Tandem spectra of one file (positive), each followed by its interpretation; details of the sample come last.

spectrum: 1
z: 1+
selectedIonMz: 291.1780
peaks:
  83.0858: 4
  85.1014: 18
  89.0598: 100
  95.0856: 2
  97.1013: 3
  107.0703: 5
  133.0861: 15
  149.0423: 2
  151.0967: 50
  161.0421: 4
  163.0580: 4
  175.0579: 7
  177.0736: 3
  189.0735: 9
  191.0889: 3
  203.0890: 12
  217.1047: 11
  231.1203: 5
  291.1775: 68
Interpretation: Best ion formula, uncertain: C18H27OS+. This scan alone may not settle the call. Much of the strong signal is not assigned to this ion. RT = 625 s

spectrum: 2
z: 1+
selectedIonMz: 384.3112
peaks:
  81.0701: 16  # C6H9+
  95.0493: 24  # C6H7O+
  95.0858: 19  # C7H11+
  105.0703: 14  # C8H9+
  107.0857: 69  # C8H11+
  109.1012: 14  # C8H13+
  113.0601: 18  # C6H9O2+
  119.0857: 21  # C9H11+
  121.1015: 26  # C9H13+
  131.0855: 31  # C10H11+
  133.1015: 13  # C10H13+
  145.1015: 14  # C11H13+
  149.0964: 67  # C10H13O+
  163.1336: 14  # C8H19O3+
  167.1069: 100  # C10H15O2+
  187.0701: 12
  205.0806: 73
  221.1538: 45
  239.1635: 34  # C14H23O3+
  343.1334: 16
  348.2516: 43
  366.3158: 25
Interpretation: Best ion formula, uncertain: C22H42NO4+. Estimated probability 0.64. RT = 615 s

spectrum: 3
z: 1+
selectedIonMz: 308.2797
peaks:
  85.1013: 13  # C6H13+
  89.0598: 73
  107.0703: 5  # C4H11O3+
  133.0859: 15
  151.0966: 100  # C6H15O4+
  291.2531: 5  # C16H35O4+ (NH3 lost)
Interpretation: Tentatively 2-[2-(2-decoxyethoxy)ethoxy]ethanol, CCCCCCCCCCOCCOCCOCCO or a related isomer (C16H34O4, [M+NH4]+). Estimated probability 0.56. RT = 626 s.
Candidates for C16H34O4 [M+NH4]+, with the chance of each: 2-[2-(2-decoxyethoxy)ethoxy]ethanol, CCCCCCCCCCOCCOCCOCCO (0.56) | 2-[2-[2-(8-methylnonoxy)ethoxy]ethoxy]ethanol, CC(C)CCCCCCCOCCOCCOCCO (0.11) | other (0.33)

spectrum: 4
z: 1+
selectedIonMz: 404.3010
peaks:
  81.0702: 59  # C6H9+
  83.0858: 72  # C6H11+
  85.0649: 48  # C5H9O+
  93.0701: 43  # C7H9+
  95.0855: 81  # C7H11+
  99.0441: 35  # C5H7O2+
  107.0856: 72  # C8H11+
  109.0649: 41  # C7H9O+
  109.1012: 52  # C8H13+
  111.0804: 40  # C7H11O+
  119.0858: 32  # C9H11+
  121.1012: 60  # C9H13+
  123.0804: 36  # C8H11O+
  126.0915: 32
  129.0912: 100  # C7H13O2+
  135.1166: 48  # C10H15+
  139.0756: 32  # C8H11O2+
  157.1229: 33  # C9H17O2+
  159.1177: 41  # C12H15+
  163.1483: 39  # C12H19+
  241.1794: 50  # C14H25O3+
  269.1754: 79
Interpretation: Best ion formula, uncertain: C21H42NO6+. Estimated probability 0.84. RT = 618 s

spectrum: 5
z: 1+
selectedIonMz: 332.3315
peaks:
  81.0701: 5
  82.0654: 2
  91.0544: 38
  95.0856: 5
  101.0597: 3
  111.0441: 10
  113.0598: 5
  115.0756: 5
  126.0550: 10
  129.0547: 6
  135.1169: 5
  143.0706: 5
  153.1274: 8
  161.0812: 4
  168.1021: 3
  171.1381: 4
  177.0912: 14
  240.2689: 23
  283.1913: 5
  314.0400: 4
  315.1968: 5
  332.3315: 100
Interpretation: Best ion formula, uncertain: C23H42N+. RT = 615 s

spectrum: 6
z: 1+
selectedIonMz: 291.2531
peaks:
  83.0857: 3
  85.1013: 26  # C6H13+
  89.0598: 100
  107.0704: 5  # C4H11O3+
  133.0860: 20
  151.0966: 32  # C6H15O4+
  175.0578: 2
  189.0734: 3
  203.0889: 4
  217.1047: 3
Interpretation: Tentatively 2-[2-(2-decoxyethoxy)ethoxy]ethanol, CCCCCCCCCCOCCOCCOCCO or a related isomer (C16H34O4, [M+H]+). Estimated probability 0.55. RT = 627 s.
Candidates for C16H34O4 [M+H]+, with the chance of each: 2-[2-(2-decoxyethoxy)ethoxy]ethanol, CCCCCCCCCCOCCOCCOCCO (0.55) | 2-[2-[2-(8-methylnonoxy)ethoxy]ethoxy]ethanol, CC(C)CCCCCCCOCCOCCOCCO (0.07) | 2-[2-[2-(3-methylnonoxy)ethoxy]ethoxy]ethanol, CCCCCCC(C)CCOCCOCCOCCO (0.03) | 2-[2-[2-(7-methylnonoxy)ethoxy]ethoxy]ethanol, CCC(C)CCCCCCOCCOCCOCCO (0.03) | other (0.32)

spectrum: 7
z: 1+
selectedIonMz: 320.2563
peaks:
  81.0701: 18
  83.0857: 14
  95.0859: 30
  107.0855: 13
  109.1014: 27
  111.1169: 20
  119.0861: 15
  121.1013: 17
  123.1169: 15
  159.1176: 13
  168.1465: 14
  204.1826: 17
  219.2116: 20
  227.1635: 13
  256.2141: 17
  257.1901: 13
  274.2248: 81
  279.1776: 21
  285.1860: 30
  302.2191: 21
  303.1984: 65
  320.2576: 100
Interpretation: Best ion formula, uncertain: C18H35NNaO2+. Another ion of the same compound would help confirm this. RT = 614 s

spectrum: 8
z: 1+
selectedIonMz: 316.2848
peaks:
  88.0758: 47  # C4H10NO+
  95.0855: 2
  106.0863: 100  # C4H12NO2+
  255.2320: 21  # C16H31O2+ (C2H7NO lost)
  298.2744: 3
  316.2838: 18  # C18H38NO3+ (precursor)
Interpretation: Tentatively N,N-bis(2-hydroxyethyl)tetradecanamide, CCCCCCCCCCCCCC(=O)N(CCO)CCO or a related isomer (C18H37NO3, [M+H]+). Estimated probability 0.55. RT = 627 s.
Candidates for C18H37NO3 [M+H]+, with the chance of each: N,N-bis(2-hydroxyethyl)tetradecanamide, CCCCCCCCCCCCCC(=O)N(CCO)CCO (0.55) | other (0.45)

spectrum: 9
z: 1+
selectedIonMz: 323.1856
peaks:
  81.0703: 7  # C6H9+
  83.0493: 18  # C5H7O+
  83.0858: 9  # C6H11+
  93.0700: 4  # C7H9+
  95.0856: 6  # C7H11+
  101.0598: 100  # C5H9O2+
  105.0336: 31  # C7H5O+
  107.0857: 7  # C8H11+
  109.1013: 6  # C8H13+
  111.0441: 12  # C6H7O2+
  119.0856: 5  # C9H11+
  123.0443: 10  # C7H7O2+
  133.1012: 5  # C10H13+
  135.1168: 4  # C10H15+
  161.0600: 4  # C10H9O2+
  163.0755: 29  # C10H11O2+
  223.0964: 15  # C12H15O4+
  223.1330: 5  # C13H19O3+
  287.2011: 4
  288.2036: 8
  291.1953: 4
  305.2097: 4
Interpretation: Likely formula C18H26O5 ([M+H]+, ion C18H27O5+). Estimated probability 0.75. RT = 616 s

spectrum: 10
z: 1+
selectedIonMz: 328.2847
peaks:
  81.0701: 6  # C6H9+
  83.0857: 6  # C6H11+
  93.0699: 2
  95.0856: 13  # C7H11+
  97.0649: 2
  97.1013: 6  # C7H13+
  109.1012: 11  # C8H13+
  111.0806: 4
  119.0857: 5  # C9H11+
  121.1013: 3
  133.1013: 6  # C10H13+
  135.1168: 3
  147.1169: 4
  149.1327: 2
  151.1119: 3
  151.1484: 4  # C11H19+
  175.1483: 29  # C13H19+
  193.1588: 21
  211.1693: 10  # C13H23O2+
  212.2011: 2
  228.1961: 100  # C13H26NO2+
  229.1800: 4  # C13H25O3+ (C6H13N lost)
Interpretation: Composition C19H38NO3+; not identified further. This scan alone may not settle the call. Estimated probability 0.93. RT = 620 s

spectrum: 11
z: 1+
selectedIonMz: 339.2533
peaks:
  83.0857: 2
  85.0649: 3
  95.0492: 96  # C6H7O+
  109.1013: 5  # C8H13+
  113.0597: 100  # C6H9O2+
  119.0856: 5  # C9H11+
  121.1012: 22  # C9H13+
  127.1117: 3
  143.0856: 2
  145.1012: 7  # C11H13+
  147.0805: 3
  159.1169: 4  # C12H15+
  161.0963: 2
  161.1325: 4  # C12H17+
  163.1118: 4  # C11H15O+
  165.0912: 2
  175.1481: 2
  185.1325: 10  # C14H17+
  203.1432: 16
  221.1538: 51  # C14H21O2+
  239.1643: 22  # C14H23O3+
Interpretation: Likely formula C20H34O4 ([M+H]+, ion C20H35O4+). Estimated probability 0.88. RT = 614 s

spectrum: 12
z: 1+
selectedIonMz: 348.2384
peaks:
  81.0701: 16  # C6H9+
  83.0494: 11  # C5H7O+
  95.0856: 18  # C7H11+
  97.0649: 9  # C6H9O+
  101.0598: 13  # C5H9O2+
  109.1013: 11  # C8H13+
  111.0442: 50  # C6H7O2+
  115.0754: 26  # C6H11O2+
  117.0548: 100  # C5H9O3+
  121.1011: 11  # C9H13+
  123.1170: 12  # C9H15+
  129.0546: 31  # C6H9O3+
  139.1118: 28  # C9H15O+
  143.0705: 35  # C7H11O3+
  145.0861: 33  # C7H13O3+
  161.0812: 31  # C7H13O4+
  171.1386: 20  # C10H19O2+
  213.1490: 11  # C12H21O3+
  299.1866: 8
  313.2177: 14
  317.1967: 14  # C16H29O6+ (CH5N lost)
  331.2308: 51
Interpretation: Best ion formula, uncertain: C17H34NO6+. Estimated probability 0.67. RT = 617 s

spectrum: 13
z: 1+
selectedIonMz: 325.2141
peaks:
  81.0702: 5  # C6H9+
  82.9894: 12  # H4O3P+
  83.0857: 3
  85.0650: 3
  93.0699: 3
  95.0857: 5  # C7H11+
  99.0805: 3
  107.0858: 4
  109.1012: 3
  111.0807: 3
  119.0856: 3
  121.1018: 4
  123.0203: 5  # C3H8O3P+
  123.0807: 3
  131.1068: 100  # C7H15O2+
  133.1012: 3
  207.1380: 3
  209.1172: 20
  213.0888: 76  # C7H18O5P+
  237.1122: 18
  269.1400: 3
  307.1692: 3
Interpretation: Best ion formula, uncertain: C15H34O5P+. This scan alone may not settle the call. Estimated probability 0.77. RT = 613 s

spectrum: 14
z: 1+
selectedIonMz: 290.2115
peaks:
  81.0701: 4  # C6H9+
  85.0651: 5  # C5H9O+
  95.0858: 7  # C7H11+
  98.0965: 29  # C6H12N+
  110.1050: 4
  114.0914: 57  # C6H12NO+
  126.0915: 100  # C7H12NO+
  176.0609: 6
  177.0921: 4
  177.1277: 43  # C12H17O+
  190.0769: 5
  190.0942: 3
  202.0759: 4
  211.2060: 4
  215.0889: 3
  216.0926: 5
  230.1087: 4
  230.1618: 3
  242.2482: 4
  272.1740: 3
  272.2077: 7
  290.2142: 42  # C18H28NO2+ (precursor)
Interpretation: Best ion formula, uncertain: C18H28NO2+. Estimated probability 0.82. RT = 620 s

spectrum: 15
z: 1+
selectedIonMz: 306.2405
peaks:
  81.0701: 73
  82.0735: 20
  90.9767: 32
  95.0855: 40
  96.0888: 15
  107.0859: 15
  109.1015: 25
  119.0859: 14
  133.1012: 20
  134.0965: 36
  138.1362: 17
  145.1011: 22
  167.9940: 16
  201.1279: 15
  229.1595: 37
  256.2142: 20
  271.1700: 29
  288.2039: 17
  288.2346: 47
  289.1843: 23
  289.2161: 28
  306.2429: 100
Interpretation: Composition C17H33NNaO2+; not identified further. Another ion of the same compound would help confirm this. RT = 622 s

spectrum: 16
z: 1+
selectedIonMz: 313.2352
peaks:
  81.0701: 35  # C6H9+
  83.0494: 31  # C5H7O+
  93.0699: 36  # C7H9+
  95.0857: 48  # C7H11+
  101.0599: 47  # C5H9O2+
  107.0857: 39  # C8H11+
  109.1014: 80  # C8H13+
  110.1046: 47
  111.0442: 100
  115.0756: 26  # C6H11O2+
  119.0855: 30  # C9H11+
  129.0547: 35
  135.1171: 52  # C10H15+
  137.0962: 59  # C9H13O+
  138.0996: 55
  153.1276: 34  # C10H17O+
  156.1097: 27
  253.1588: 41
  263.2010: 32
  264.1680: 33
  268.2629: 45
  281.2115: 48
Interpretation: Likely formula C16H34O4 ([M+Na]+, ion C16H34NaO4+). Class: Organooxygen compounds. Another ion of the same compound would help confirm this. Estimated probability 0.92. RT = 629 s

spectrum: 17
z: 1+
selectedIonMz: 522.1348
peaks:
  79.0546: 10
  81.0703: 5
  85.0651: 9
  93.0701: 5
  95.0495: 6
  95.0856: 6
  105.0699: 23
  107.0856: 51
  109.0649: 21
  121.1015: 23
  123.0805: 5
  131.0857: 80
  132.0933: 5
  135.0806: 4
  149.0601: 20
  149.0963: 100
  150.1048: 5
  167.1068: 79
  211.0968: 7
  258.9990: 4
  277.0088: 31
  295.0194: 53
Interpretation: Low-mass fragments fit 167.1068 C10H15O2+, 149.0963 C10H13O+, 131.0857 C10H11+, 123.0805 C8H11O+, 121.1015 C9H13+, 109.0649 C7H9O+, 107.0856 C8H11+, 105.0699 C8H9+, 95.0856 C7H11+, 95.0495 C6H7O+, 85.0651 C5H9O+, 81.0703 C6H9+, 79.0546 C6H7+. No confident formula. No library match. RT = 628 s

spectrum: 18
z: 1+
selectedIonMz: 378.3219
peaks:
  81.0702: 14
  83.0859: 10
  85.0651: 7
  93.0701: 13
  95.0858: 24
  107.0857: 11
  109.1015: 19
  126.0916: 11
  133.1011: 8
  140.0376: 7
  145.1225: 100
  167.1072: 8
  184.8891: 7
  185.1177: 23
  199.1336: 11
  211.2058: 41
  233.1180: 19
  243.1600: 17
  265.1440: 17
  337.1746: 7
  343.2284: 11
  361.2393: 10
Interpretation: Formula candidates: C20H44NO5+, score 0.52. If C20H44NO5+: fragments: 199.1336 C11H19O3+, 185.1177 C10H17O3+, 167.1072 C10H15O2+, 145.1225 C8H17O2+, 133.1011 C10H13+, 109.1015 C8H13+, 107.0857 C8H11+, 95.0858 C7H11+, 93.0701 C7H9+, 85.0651 C5H9O+, 83.0859 C6H11+, 81.0702 C6H9+. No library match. RT = 624 s

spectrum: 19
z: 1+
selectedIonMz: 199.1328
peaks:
  81.0701: 3  # C6H9+
  83.0857: 3  # C6H11+
  85.0652: 1  # C5H9O+
  89.0232: 1
  91.0543: 2  # C7H7+
  93.0700: 2  # C7H9+
  95.0855: 2  # C7H11+
  99.0438: 1  # C5H7O2+
  99.1043: 1
  107.0856: 1  # C8H11+ (C3H8O3 lost)
  109.1013: 25  # C8H13+ (C3H6O3 lost)
  111.0809: 1  # C7H11O+ (C4H8O2 lost)
  119.0856: 3  # C9H11+ (C2H8O3 lost)
  137.0963: 2  # C9H13O+ (C2H6O2 lost)
  141.1387: 7
  155.1064: 1
  158.1540: 1
  170.1780: 12
  173.1171: 1
  181.1225: 1
  199.1330: 100  # C11H19O3+ (precursor)
Interpretation: Best ion formula, uncertain: C11H19O3+. Estimated probability 0.59. RT = 623 s

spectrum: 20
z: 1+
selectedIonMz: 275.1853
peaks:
  81.0700: 8  # C6H9+
  83.0858: 5  # C6H11+
  93.0700: 7  # C7H9+
  95.0856: 7  # C7H11+
  105.0700: 5  # C8H9+
  107.0859: 6  # C8H11+
  109.1013: 24  # C8H13+
  119.0856: 11  # C9H11+
  131.0854: 6  # C10H11+
  145.1014: 8  # C11H13+
  147.1169: 7  # C11H15+
  159.1169: 8  # C12H15+
  173.1325: 7  # C13H17+
  197.1329: 7
  199.1329: 100  # C11H19O3+ (C3H8O2 lost)
  201.1276: 12
  215.1436: 28
  215.1799: 6
  229.1957: 6
  243.1388: 20
  257.1552: 12
  257.1902: 24
Interpretation: Likely formula C14H26O5 ([M+H]+, ion C14H27O5+). Estimated probability 0.83. RT = 624 s

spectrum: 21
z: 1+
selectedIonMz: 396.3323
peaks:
  85.1014: 15  # C6H13+
  89.0598: 100  # C4H9O2+
  133.0860: 70  # C6H13O3+
  151.0966: 7  # C6H15O4+
  177.1124: 10  # C8H17O4+
  195.1229: 5  # C8H19O5+
  239.1491: 64  # C10H23O6+
  379.3057: 19  # C20H43O6+ (NH3 lost)
Interpretation: Tentatively 2-[2-[2-[2-(2-decoxyethoxy)ethoxy]ethoxy]ethoxy]ethanol, CCCCCCCCCCOCCOCCOCCOCCOCCO or a related isomer (C20H42O6, [M+NH4]+). Class: Organooxygen compounds. Estimated probability 0.51. RT = 625 s.
Candidates for C20H42O6 [M+NH4]+, with the chance of each: 2-[2-[2-[2-(2-decoxyethoxy)ethoxy]ethoxy]ethoxy]ethanol, CCCCCCCCCCOCCOCCOCCOCCOCCO (0.51) | CCCCC(C)CCCCOCCOCCOCCOCCOCCO (0.06) | CCCCCCC(C)CCOCCOCCOCCOCCOCCO (0.05) | CC(C)CCCCCCCOCCOCCOCCOCCOCCO (0.04) | CCCCCC(C)CCCOCCOCCOCCOCCOCCO (0.04) | other (0.30)

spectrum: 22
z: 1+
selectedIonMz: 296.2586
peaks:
  79.0545: 12  # C6H7+
  81.0701: 41  # C6H9+
  83.0857: 18  # C6H11+
  93.0700: 18  # C7H9+
  95.0856: 37  # C7H11+
  97.1013: 62  # C7H13+
  107.0856: 37  # C8H11+
  109.1013: 34  # C8H13+
  121.1013: 16  # C9H13+
  123.1170: 16  # C9H15+
  125.0962: 88  # C8H13O+
  127.1118: 20  # C8H15O+
  135.0804: 23  # C9H11O+
  135.1168: 21  # C10H15+
  149.1327: 9  # C11H17+
  153.0911: 23  # C9H13O2+
  161.0961: 19  # C11H13O+
  169.1226: 10  # C10H17O2+
  203.1278: 100
  243.2109: 14  # C18H27+ (2 H2O + NH3 lost)
  261.2216: 23  # C18H29O+ (H2O + NH3 lost)
  279.2318: 44  # C18H31O2+ (NH3 lost)
Interpretation: Composition C18H34NO2+; not identified further. Estimated probability 0.97. RT = 618 s

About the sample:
Source given for the study: environmental samples
Mass spectrometer: Q Exactive
Material: reef water dissolved organic matter
Setting: coral reef
Project: Moorea2021 Diel PearlJam Recharge
Tags: Coral reefs, DOM
MassIVE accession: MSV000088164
